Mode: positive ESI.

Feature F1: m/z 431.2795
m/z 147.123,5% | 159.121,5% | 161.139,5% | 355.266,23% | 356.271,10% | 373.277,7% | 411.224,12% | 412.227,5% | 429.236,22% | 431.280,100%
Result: The ion is C24H40NaO5+. Eluted at 5.3 min.

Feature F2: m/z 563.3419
m/z 126.027,2% | 148.011,1% | 438.322,1% "C25H44NO5+" | 440.341,3% "C25H46NO5+" | 491.320,31% "C24H47N2O6S+" | 492.326,9% | 493.328,2% | 519.263,1% | 561.341,5% | 563.342,100% "C27H51N2O8S+ precursor"
Result: Best ion formula, uncertain: C27H51N2O8S+. This scan alone may not settle the call. Eluted at 5.2 min.
Possible structures for C27H50N2O8S [M+H]+ (probability): C[N+](C)(C)CC(CC(=O)[O-])OC(=O)CCCCCCCC=CCCCCCCCC(=O)NCCS(=O)(=O)O (in silico) 12%; none of these 88%

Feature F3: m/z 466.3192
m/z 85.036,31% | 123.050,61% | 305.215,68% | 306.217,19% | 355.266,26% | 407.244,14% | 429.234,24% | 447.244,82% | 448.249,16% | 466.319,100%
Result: The ion is C26H44NO6+. Eluted at 5.2 min.

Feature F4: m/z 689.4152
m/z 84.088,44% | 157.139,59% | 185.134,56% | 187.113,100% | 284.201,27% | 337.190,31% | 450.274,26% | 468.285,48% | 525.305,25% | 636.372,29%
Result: No confident match or formula. Eluted at 5.2 min.

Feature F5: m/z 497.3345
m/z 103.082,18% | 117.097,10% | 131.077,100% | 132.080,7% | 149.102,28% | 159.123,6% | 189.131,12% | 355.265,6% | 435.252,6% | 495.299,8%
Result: Best ion formula, uncertain: C24H49O10+. This ion alone may not settle the call. Much of the strong signal is not assigned to this ion. Eluted at 5.1 min.

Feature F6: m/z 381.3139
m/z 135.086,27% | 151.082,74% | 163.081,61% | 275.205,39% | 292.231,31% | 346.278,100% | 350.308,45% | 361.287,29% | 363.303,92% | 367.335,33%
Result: Best ion formula, uncertain: C22H41N2O3+. Much of the strong signal is not assigned to this ion. Eluted at 5.4 min.

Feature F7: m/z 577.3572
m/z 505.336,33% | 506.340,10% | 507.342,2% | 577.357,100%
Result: Likely formula C27H54O11 ([M+Na]+, ion C27H54NaO11+). Likely class: Organooxygen compounds. This ion alone may not settle the call. Eluted at 5.4 min.

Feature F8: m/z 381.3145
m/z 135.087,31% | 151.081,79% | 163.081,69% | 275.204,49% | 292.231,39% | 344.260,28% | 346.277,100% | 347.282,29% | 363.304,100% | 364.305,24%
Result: Best ion formula, uncertain: C22H41N2O3+. Much of the strong signal is not assigned to this ion. Eluted at 5.3 min.

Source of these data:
Organism: Mus musculus
Instrument: impact
Study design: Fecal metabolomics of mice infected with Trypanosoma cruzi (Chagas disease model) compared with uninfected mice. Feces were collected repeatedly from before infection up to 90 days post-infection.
Latitude and longitude as deposited: 32.84 N, 117.26 W
Method: LC-MS C18 positive ESI, maXis Impact
Infection phase: post
Extract: 50% methanol
Material: feces
Treatment: Trypanosoma cruzi infection (CL+Luc)
Time: day 24 post-infection
Health: Chagas disease (infected)
Tags: Chagas, fecal, Trypanosoma cruzi
MassIVE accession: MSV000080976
